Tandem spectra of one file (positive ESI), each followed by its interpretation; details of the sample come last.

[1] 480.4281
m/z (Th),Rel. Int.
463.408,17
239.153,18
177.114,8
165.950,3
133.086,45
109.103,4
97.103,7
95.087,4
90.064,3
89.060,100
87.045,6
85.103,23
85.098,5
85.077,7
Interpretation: Fragments with one fitting formula: 133.086 C6H13O3+, 89.060 C4H9O2+. Possible markers: 133.086 (polyethylene glycol unit), 89.060 (polyethylene glycol unit). No formula scored well. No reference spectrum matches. Retention 399 s.

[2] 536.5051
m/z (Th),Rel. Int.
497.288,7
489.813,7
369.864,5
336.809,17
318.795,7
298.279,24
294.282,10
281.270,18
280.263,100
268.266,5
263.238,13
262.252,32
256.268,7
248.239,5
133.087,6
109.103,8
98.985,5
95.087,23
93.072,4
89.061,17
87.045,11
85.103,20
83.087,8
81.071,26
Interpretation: The ion is C34H66NO3+. Retention 398 s.

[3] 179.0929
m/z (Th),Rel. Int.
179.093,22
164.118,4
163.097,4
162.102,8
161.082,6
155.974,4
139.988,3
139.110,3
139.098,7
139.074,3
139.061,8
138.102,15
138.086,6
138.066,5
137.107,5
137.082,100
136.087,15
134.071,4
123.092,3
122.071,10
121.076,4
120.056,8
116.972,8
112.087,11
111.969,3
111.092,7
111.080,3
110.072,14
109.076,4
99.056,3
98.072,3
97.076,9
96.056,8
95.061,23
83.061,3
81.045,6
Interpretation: C8H11N4O+; most likely C8H10N4O as [M+H]+. No structure assigned. Retention 398 s.
Annotated peaks: 81.045: C4H5N2+; 95.061: C5H7N2+; 96.056: C4H6N3+; 97.076: C5H9N2+; 109.076: C6H9N2+; 110.072: C5H8N3+; 111.092: C6H11N2+; 112.087: C5H10N3+; 120.056: C6H6N3+; 121.076: C7H9N2+; 122.071: C6H8N3+; 136.087: C7H10N3+; 137.082: C6H9N4+; 138.066: C6H8N3O+; 139.061: C5H7N4O+; 161.082: C8H9N4+; 179.093: C8H11N4O+ (precursor)

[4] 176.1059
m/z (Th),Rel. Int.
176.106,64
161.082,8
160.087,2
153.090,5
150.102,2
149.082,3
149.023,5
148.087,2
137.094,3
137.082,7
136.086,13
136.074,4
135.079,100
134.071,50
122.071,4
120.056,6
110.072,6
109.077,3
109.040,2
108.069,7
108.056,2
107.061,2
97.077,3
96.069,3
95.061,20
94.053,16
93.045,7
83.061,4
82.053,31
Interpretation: Fragments with one fitting formula: 137.082 C6H9N4+, 134.071 C7H8N3+, 120.056 C6H6N3+, 110.072 C5H8N3+. No formula scored well. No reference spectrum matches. Retention 406 s.

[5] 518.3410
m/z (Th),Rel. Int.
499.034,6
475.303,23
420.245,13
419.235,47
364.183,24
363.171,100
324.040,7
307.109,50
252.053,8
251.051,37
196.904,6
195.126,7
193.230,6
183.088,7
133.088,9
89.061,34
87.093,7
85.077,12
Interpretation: Ion formula probably C30H49NO4P+. Retention 399 s.
Chance of each structure for C30H45O4P [M+NH4]+: C=COP(=O)(Oc1ccc(C(C)(C)C)cc1C(C)(C)C)Oc1ccc(C(C)(C)C)cc1C(C)(C)C (in silico) 0.18; other 0.82
Annotated peaks: 307.109: C16H20O4P+; 363.171: C20H28O4P+; 419.235: C24H36O4P+

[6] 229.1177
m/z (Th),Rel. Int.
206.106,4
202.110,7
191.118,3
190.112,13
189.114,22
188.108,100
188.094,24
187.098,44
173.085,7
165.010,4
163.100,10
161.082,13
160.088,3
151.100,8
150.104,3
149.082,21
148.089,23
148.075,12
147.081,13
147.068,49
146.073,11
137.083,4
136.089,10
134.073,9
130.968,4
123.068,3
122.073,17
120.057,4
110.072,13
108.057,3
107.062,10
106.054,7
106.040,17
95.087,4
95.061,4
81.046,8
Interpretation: Fragments with one fitting formula: 161.082 C8H9N4+, 149.082 C7H9N4+, 106.040 C5H4N3+. No formula scored well. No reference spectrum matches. Retention 401 s.

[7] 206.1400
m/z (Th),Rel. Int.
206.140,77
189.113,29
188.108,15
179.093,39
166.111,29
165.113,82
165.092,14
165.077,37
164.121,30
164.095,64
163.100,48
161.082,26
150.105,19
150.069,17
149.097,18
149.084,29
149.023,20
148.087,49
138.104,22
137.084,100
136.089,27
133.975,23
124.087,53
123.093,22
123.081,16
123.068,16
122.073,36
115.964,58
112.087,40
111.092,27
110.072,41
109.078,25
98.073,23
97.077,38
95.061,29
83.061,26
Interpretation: Ion formula probably C10H16N5+. This spectrum alone may not be enough to confirm it. Some main peaks are unassigned, so the spectrum may be mixed. Retention 403 s.

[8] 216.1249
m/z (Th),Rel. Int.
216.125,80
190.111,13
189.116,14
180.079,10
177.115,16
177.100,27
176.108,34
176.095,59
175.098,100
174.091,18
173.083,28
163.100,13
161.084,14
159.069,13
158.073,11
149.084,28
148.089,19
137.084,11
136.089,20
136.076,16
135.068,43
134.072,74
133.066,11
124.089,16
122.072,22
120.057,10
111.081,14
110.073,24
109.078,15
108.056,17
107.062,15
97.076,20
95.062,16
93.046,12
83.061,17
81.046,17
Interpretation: Ion formula probably C11H14N5+. This spectrum alone may not be enough to confirm it. Some main peaks are unassigned, so the spectrum may be mixed. Retention 400 s.

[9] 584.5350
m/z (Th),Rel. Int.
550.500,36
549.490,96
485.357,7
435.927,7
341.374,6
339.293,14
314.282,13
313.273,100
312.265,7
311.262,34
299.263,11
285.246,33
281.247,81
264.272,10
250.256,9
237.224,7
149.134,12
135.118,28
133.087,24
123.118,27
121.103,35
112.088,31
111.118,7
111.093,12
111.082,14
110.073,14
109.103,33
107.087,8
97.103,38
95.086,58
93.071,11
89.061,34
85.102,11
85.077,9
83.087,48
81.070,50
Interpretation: Fragments with one fitting formula: 95.086 C7H11+, 81.070 C6H9+. No formula scored well. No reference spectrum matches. Retention 402 s.

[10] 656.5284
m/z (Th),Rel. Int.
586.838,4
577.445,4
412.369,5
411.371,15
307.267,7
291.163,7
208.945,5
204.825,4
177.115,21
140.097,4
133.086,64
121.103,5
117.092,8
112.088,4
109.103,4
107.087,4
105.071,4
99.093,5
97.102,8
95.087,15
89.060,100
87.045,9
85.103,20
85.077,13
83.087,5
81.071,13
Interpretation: Fragments with one fitting formula: 133.086 C6H13O3+, 89.060 C4H9O2+. Possible markers: 133.086 (polyethylene glycol unit), 89.060 (polyethylene glycol unit). No formula scored well. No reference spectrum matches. Retention 398 s.

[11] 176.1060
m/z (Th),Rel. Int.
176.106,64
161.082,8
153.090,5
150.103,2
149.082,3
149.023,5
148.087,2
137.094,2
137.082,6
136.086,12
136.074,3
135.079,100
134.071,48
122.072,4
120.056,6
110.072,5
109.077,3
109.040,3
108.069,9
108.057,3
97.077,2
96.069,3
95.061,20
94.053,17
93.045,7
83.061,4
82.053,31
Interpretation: Fragments with one fitting formula: 137.082 C6H9N4+, 134.071 C7H8N3+, 120.056 C6H6N3+. No formula scored well. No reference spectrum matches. Retention 400 s.

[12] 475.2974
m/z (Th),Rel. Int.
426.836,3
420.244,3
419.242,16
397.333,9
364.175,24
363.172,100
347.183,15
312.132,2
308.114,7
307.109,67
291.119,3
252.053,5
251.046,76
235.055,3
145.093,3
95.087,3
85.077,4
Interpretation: C28H44O4P+; most likely C28H43O4P as [M+H]+. No structure assigned. Retention 401 s.
Chance of each structure for C28H43O4P [M+H]+: bis(2,4-ditert-butylphenyl) hydrogen phosphate, CC(C)(C)c1ccc(OP(=O)(O)Oc2ccc(C(C)(C)C)cc2C(C)(C)C)c(C(C)(C)C)c1 0.30; bis(2,6-ditert-butylphenyl) hydrogen phosphate, CC(C)(C)c1cccc(C(C)(C)C)c1OP(=O)(O)Oc1c(C(C)(C)C)cccc1C(C)(C)C 0.07; CC(C)(C)CC(C)(C)c1ccc(OP(=O)(O)Oc2ccc(C(C)(C)CC(C)(C)C)cc2)cc1 0.04; bis(3,5-ditert-butylphenyl) hydrogen phosphate, CC(C)(C)c1cc(OP(=O)(O)Oc2cc(C(C)(C)C)cc(C(C)(C)C)c2)cc(C(C)(C)C)c1 0.03; other 0.56
Annotated peaks: 251.046: C12H12O4P+; 307.109: C16H20O4P+; 363.172: C20H28O4P+

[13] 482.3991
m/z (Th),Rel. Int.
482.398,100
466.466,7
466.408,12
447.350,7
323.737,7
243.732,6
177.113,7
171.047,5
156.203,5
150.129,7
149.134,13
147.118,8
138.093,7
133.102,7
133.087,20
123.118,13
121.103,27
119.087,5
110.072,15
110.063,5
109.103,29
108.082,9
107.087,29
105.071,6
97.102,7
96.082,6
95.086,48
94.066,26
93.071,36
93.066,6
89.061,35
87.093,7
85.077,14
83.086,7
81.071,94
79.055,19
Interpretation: Fragments with one fitting formula: 95.086 C7H11+, 81.071 C6H9+. No formula scored well. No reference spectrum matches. Retention 406 s.

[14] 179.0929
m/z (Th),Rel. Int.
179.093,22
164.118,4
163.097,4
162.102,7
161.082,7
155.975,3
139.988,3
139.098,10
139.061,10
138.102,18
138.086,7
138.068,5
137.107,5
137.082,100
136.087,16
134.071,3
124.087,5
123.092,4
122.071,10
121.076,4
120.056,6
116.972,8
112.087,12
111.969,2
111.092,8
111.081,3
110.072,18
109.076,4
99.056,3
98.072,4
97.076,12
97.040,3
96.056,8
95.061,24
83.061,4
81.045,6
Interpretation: C8H11N4O+; most likely C8H10N4O as [M+H]+. No structure assigned. Retention 404 s.
Annotated peaks: 81.045: C4H5N2+; 83.061: C4H7N2+; 95.061: C5H7N2+; 96.056: C4H6N3+; 97.076: C5H9N2+; 109.076: C6H9N2+; 110.072: C5H8N3+; 111.092: C6H11N2+; 112.087: C5H10N3+; 120.056: C6H6N3+; 122.071: C6H8N3+; 124.087: C6H10N3+; 136.087: C7H10N3+; 137.082: C6H9N4+; 139.061: C5H7N4O+; 161.082: C8H9N4+; 179.093: C8H11N4O+ (precursor)

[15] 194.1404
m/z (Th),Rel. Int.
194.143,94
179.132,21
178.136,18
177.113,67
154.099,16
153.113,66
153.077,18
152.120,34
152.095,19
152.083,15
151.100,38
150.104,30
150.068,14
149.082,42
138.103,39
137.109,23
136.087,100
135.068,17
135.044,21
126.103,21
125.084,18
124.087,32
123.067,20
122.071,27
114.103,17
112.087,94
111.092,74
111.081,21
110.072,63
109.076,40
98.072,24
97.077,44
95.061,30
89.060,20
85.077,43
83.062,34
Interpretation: Mass differences fit NH3 to 177.113, C3H6 to 152.095, C2H7N to 149.082, C3H9N to 135.068. Tentative formulas, best first: C9H16N5+ 0.69. Assuming C9H16N5+: fragments: 153.113 C7H13N4+, 149.082 C7H9N4+, 138.103 C7H12N3+, 136.087 C7H10N3+, 126.103 C6H12N3+, 124.087 C6H10N3+, 123.067 C5H7N4+, 122.071 C6H8N3+, 114.103 C5H12N3+, 112.087 C5H10N3+, 111.092 C6H11N2+, 110.072 C5H8N3+, 109.076 C6H9N2+, 98.072 C4H8N3+, 95.061 C5H7N2+. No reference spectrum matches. Retention 405 s.

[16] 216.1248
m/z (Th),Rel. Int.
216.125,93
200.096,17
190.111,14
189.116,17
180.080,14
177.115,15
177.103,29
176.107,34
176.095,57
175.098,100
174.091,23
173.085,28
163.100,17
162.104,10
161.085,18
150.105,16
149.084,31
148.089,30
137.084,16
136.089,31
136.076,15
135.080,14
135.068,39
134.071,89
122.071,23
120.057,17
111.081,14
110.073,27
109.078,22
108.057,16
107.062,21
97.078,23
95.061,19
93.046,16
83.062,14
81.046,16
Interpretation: Ion formula probably C11H14N5+. This spectrum alone may not be enough to confirm it. Some main peaks are unassigned, so the spectrum may be mixed. Retention 406 s.

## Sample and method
Source: Homo sapiens
Mass spectrometer: Q Exactive
Preparation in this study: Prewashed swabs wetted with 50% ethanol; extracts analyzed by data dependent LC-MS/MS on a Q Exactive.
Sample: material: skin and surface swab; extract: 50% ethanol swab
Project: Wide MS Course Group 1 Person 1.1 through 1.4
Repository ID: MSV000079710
